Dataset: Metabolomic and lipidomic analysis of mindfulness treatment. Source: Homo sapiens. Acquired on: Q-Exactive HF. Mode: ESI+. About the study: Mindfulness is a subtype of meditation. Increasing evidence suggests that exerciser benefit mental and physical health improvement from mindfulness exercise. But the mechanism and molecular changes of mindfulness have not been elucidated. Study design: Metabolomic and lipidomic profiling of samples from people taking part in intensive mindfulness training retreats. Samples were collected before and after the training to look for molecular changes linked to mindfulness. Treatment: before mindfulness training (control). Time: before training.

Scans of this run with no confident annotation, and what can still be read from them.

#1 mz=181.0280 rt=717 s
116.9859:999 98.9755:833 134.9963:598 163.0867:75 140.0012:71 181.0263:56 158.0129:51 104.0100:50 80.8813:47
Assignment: Probably not a sample metabolite as such: calcium adduct ion, CaC9H10Na+. (p = 0.95)

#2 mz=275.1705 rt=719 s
84.0812:999[C5H10N+] 129.1021:302[C6H13N2O+] 275.1707:300[C11H23N4O4+ (precursor)] 147.0761:119[C5H11N2O3+] 101.1076:78[C5H13N2+] 130.0497:73[C5H8NO3+] 258.1448:72[C11H20N3O4+] 119.0190:40 159.0498:32 147.1120:24 84.0449:23 101.0712:21
Assignment: [M+H]+ of C11H22N4O4; a weak lead is Lys-Gln, NCCCCC(N)C(=O)NC(CCC(N)=O)C(=O)O or something close to it. Class: Carboxylic acids and derivatives. (p = 0.59).
Ranked candidates for C11H22N4O4 [M+H]+: 0.59 Lys-Gln, NCCCCC(N)C(=O)NC(CCC(N)=O)C(=O)O; 0.41 not listed

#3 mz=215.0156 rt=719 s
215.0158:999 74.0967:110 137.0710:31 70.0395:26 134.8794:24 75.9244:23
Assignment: Formula: undetermined. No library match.
